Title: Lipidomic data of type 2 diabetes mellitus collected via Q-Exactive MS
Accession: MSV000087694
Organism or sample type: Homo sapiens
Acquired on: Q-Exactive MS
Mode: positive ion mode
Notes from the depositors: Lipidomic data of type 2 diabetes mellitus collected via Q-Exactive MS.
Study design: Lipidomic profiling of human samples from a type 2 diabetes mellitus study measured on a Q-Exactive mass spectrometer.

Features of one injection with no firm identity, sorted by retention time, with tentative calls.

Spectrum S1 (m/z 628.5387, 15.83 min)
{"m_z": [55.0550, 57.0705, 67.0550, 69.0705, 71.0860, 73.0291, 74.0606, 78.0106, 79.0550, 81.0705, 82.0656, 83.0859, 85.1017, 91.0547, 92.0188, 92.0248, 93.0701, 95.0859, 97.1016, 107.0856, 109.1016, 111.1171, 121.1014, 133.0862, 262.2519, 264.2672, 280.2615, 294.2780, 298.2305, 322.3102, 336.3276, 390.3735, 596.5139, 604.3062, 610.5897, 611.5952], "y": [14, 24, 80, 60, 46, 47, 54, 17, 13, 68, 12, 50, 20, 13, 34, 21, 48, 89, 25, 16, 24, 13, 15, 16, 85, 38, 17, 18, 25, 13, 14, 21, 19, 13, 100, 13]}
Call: Precursor loses CH4O to 596.5139. By mass alone: 95.0859 C7H11+, 81.0705 C6H9+, 67.0550 C5H7+. Formula: undetermined. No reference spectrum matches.

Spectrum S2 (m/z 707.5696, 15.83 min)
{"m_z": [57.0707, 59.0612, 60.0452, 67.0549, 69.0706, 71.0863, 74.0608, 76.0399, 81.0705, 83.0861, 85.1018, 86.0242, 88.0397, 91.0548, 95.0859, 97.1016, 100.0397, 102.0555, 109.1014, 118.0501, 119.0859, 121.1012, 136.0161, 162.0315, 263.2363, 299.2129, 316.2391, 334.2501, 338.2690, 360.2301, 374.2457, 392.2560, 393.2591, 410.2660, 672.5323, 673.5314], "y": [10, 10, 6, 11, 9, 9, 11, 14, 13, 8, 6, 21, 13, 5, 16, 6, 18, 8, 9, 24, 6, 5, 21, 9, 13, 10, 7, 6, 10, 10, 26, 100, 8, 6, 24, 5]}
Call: By mass alone: 118.0501 C4H8NO3+, 100.0397 C4H6NO2+, 86.0242 C3H4NO2+. Tentative formulas, best first: C40H75N4O6+ (score 0.09, explains 92%). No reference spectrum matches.

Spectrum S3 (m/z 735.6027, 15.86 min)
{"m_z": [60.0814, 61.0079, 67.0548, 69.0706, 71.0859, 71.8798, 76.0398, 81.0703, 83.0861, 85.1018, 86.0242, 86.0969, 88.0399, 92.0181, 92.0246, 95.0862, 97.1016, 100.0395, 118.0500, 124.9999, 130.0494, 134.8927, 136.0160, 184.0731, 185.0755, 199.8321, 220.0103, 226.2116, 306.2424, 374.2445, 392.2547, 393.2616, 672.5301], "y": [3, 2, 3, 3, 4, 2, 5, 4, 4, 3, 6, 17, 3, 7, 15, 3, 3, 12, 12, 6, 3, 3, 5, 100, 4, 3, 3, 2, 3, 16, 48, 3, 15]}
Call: By mass alone: 100.0395 C4H6NO2+, 92.0246 C4H2N3+, 86.0969 C5H12N+. Formula: undetermined. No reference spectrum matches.

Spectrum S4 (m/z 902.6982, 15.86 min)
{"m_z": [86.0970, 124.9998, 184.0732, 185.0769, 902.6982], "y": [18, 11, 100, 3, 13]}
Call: Fragments: 184.0732 C5H15NO4P+, 124.9998 C2H6O4P+, 86.0970 C5H12N+. Likely formula C54H96NO7P ([M+H]+, ion C54H97NO7P+).

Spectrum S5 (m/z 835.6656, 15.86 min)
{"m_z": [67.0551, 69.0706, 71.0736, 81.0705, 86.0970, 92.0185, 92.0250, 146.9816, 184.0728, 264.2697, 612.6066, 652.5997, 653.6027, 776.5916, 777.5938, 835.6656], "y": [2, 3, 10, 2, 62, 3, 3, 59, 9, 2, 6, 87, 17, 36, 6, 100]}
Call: The ion is C47H93N2NaO6P+.

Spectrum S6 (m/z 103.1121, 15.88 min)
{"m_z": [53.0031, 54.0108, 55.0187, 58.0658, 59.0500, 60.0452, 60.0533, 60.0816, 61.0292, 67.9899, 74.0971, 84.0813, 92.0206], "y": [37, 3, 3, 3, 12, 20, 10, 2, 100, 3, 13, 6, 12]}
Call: By mass alone: 74.0971 C4H12N+. Formula: undetermined. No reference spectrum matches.

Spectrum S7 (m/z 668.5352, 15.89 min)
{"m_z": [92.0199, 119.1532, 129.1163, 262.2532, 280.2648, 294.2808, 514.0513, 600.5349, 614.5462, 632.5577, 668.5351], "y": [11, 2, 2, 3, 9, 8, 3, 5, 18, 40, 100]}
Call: Likely inorganic or metal-containing ion.

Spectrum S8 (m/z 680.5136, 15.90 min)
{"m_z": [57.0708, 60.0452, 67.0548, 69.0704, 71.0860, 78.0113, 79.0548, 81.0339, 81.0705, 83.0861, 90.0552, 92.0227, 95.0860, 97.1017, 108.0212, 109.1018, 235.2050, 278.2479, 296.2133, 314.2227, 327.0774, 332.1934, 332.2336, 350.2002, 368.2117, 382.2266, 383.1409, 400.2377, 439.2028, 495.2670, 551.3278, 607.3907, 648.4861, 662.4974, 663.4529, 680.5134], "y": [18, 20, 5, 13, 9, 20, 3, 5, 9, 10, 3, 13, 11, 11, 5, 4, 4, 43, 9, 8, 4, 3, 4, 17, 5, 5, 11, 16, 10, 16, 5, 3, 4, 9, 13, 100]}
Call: By mass alone: 97.1017 C7H13+, 95.0860 C7H11+, 69.0704 C5H9+. Formula: undetermined. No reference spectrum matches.

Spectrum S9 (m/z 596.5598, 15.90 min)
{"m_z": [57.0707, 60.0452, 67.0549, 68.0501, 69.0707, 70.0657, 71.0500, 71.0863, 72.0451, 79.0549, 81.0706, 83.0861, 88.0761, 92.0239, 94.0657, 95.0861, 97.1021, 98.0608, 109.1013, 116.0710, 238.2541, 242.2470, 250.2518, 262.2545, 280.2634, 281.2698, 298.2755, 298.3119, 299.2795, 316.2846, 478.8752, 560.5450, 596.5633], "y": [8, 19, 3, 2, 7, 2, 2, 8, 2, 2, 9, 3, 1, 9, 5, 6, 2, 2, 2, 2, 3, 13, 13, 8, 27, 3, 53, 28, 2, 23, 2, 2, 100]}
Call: Assigned ions: 298.3119 C19H40NO+, 298.2755 C18H36NO2+. Best ion formula, uncertain: C37H74NO4+.

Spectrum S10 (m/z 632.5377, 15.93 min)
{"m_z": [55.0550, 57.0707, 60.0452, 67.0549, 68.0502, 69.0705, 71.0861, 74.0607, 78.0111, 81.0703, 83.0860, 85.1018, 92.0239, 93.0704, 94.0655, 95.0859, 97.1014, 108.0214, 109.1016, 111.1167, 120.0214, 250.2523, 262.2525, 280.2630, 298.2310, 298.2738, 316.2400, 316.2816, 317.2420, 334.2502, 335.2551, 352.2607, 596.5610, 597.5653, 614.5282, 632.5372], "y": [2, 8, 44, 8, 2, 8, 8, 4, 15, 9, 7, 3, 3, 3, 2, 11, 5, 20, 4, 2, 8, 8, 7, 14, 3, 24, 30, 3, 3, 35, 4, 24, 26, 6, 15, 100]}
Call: Precursor loses H2O to 614.5282. By mass alone: 95.0859 C7H11+, 81.0703 C6H9+, 69.0705 C5H9+. Formula: undetermined. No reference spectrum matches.

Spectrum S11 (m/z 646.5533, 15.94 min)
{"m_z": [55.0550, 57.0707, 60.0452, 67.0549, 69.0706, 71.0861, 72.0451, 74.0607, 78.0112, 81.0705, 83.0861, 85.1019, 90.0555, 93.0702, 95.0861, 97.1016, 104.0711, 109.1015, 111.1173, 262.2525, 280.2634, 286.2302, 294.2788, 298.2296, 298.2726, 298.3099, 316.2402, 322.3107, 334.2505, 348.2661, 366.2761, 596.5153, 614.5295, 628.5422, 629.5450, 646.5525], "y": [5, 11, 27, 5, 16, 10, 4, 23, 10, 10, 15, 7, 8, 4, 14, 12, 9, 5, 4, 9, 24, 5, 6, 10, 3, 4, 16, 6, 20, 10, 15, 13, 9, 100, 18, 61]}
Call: By mass alone: 83.0861 C6H11+, 74.0607 C3H8NO+, 69.0706 C5H9+. Tentative formulas, best first: C39H72N3O4+ (score 0.12, explains 77%). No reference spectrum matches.

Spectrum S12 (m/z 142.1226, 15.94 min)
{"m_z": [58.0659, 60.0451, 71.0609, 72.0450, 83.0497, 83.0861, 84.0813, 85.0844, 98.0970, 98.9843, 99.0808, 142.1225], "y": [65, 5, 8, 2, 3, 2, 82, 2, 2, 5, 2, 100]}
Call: Likely formula C8H15NO ([M+H]+, ion C8H16NO+).

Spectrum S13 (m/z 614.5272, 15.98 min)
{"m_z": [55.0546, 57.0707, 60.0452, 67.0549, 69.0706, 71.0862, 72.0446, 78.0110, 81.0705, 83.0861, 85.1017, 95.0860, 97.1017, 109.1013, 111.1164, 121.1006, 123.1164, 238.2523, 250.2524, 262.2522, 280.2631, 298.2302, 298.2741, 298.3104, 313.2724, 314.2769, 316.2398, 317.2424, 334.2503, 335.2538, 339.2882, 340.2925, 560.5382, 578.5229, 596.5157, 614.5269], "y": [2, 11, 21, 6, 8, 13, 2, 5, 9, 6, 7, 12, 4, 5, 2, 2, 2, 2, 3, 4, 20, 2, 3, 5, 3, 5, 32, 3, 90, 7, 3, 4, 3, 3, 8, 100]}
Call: By mass alone: 95.0860 C7H11+, 81.0705 C6H9+, 71.0862 C5H11+. Formula: undetermined. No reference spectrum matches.

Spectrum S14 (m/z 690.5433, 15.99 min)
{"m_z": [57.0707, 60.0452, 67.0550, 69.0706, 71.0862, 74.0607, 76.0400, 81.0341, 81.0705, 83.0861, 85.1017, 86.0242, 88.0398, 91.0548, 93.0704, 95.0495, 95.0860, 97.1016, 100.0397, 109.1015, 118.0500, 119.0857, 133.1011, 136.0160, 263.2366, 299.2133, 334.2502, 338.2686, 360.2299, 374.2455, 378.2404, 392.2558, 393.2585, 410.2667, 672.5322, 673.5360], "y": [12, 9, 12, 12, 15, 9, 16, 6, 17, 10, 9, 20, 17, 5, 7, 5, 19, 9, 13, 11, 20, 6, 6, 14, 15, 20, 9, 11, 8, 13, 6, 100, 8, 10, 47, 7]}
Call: By mass alone: 118.0500 C4H8NO3+, 95.0860 C7H11+, 86.0242 C3H4NO2+. Formula: undetermined. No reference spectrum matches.

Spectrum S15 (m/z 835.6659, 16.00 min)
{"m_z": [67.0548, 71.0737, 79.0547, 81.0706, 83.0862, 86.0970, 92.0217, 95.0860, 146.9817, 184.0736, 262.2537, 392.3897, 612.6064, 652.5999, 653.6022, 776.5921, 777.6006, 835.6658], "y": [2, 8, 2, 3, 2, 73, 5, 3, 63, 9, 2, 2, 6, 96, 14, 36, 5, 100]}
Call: Fragments: 612.6064 C40H79NNaO+, 146.9817 C2H5NaO4P+, 86.0970 C5H12N+. The ion is C47H93N2NaO6P+.

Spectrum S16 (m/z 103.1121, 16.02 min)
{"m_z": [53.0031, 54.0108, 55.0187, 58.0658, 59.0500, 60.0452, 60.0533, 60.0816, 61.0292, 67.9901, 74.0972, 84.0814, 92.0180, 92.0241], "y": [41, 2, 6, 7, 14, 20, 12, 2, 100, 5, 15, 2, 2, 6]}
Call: By mass alone: 74.0972 C4H12N+, 58.0658 C3H8N+. Formula: undetermined. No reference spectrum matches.
